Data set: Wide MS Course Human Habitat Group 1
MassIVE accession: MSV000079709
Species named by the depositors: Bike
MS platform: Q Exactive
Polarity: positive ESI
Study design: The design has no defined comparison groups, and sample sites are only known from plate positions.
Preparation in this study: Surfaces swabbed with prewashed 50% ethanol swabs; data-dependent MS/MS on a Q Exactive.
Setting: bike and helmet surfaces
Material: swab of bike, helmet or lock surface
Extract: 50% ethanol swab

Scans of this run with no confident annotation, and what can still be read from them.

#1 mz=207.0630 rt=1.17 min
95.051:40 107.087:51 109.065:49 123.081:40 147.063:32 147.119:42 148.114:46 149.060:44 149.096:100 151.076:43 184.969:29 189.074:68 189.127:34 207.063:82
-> Composition C9H12NaO4+; not identified further. This ion alone may not settle the call. Some main peaks are unassigned, so the spectrum may be mixed.

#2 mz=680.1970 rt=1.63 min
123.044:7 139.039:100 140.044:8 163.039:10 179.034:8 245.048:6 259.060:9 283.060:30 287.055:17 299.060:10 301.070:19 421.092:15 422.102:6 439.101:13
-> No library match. Ranked ion formulas (unconfirmed): C34H34NO14+ 0.49. Fragments with one fitting formula: 139.039 C7H7O3+, 123.044 C7H7O2+.

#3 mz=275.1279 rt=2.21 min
99.044:33[C5H7O2+] 145.065:25[C10H9O+] 157.065:36[C11H9O+] 161.098:29 173.060:24[C11H9O2+] 185.096:83[C13H13O+ (loss of C3H6O3)] 187.076:19[C12H11O2+ (loss of C4H8O2)] 205.122:25[C13H17O2+ (loss of C3H2O2)] 211.115:20 211.136:20 215.070:100[C13H11O3+ (loss of C3H8O)] 223.132:36 233.081:54[C13H13O4+ (loss of C3H6)] 241.143:50
-> Likely formula C16H18O4 ([M+H]+, ion C16H19O4+). Estimated probability 0.81.

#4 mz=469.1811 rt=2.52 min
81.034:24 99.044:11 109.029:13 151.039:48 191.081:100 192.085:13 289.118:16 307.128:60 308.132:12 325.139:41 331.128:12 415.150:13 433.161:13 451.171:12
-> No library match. Ranked ion formulas (unconfirmed): C22H33N2O5S2+ 0.20. Losses from the precursor: 2 H2O to 433.161, 3 H2O to 415.150, C6H10O5 to 307.128, C6H12O6 to 289.118. Fragments with one fitting formula: 109.029 C6H5O2+, 99.044 C5H7O2+, 81.034 C5H5O+.

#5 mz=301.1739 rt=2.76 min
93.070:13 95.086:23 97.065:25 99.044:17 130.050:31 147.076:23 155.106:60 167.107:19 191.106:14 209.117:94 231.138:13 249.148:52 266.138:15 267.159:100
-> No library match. No formula scored well. Fragments with one fitting formula: 155.106 C9H15O2+, 147.076 C5H11N2O3+, 130.050 C5H8NO3+, 99.044 C5H7O2+, 97.065 C6H9O+, 95.086 C7H11+, 93.070 C7H9+.

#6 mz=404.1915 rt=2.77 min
99.044:3 107.049:2 151.075:3 161.059:3 163.075:5[C10H11O2+] 167.070:29[C9H11O3+] 168.073:3 174.077:2 179.070:3 181.086:2 193.086:7[C11H13O3+] 272.150:100[C14H18N5O+] 273.153:19 404.192:9[precursor]
-> Likely formula C19H25N5O5 ([M+H]+, ion C19H26N5O5+). Estimated probability 0.85.
Possible structures for C19H25N5O5 [M+H]+ (probability): CCCCCC(=O)Cc1cnc2c3ncn(C4OC(CO)C(O)C4O)c3ncn12 (in silico) (0.18); Nc1nc(C#CCCCC2(O)CCC2)nc2c1ncn2C1OC(CO)C(O)C1O (0.03); something else (0.79)

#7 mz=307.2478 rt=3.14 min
93.070:44[C7H9+] 99.044:100[C5H7O2+] 107.086:56[C8H11+] 109.065:66[C7H9O+] 121.103:57 123.080:64 125.096:56 135.080:56 145.101:48[C11H13+] 145.122:100[C8H17O2+] 149.096:48 163.112:48[C11H15O+] 273.189:42 291.200:52
-> Tentative composition C16H35O5+. This spectrum alone may not be enough to confirm it. Estimated probability 0.57.

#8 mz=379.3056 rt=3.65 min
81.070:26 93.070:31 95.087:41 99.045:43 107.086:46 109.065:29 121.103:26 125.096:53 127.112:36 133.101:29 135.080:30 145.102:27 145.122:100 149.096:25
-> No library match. Ranked ion formulas (unconfirmed): C20H43O6+ 0.55. If right, neutral C20H42O6, [M+H]+. If C20H43O6+: fragments: 145.122 C8H17O2+, 145.102 C11H13+, 127.112 C8H15O+, 109.065 C7H9O+, 107.086 C8H11+, 99.045 C5H7O2+, 93.070 C7H9+, 81.070 C6H9+.
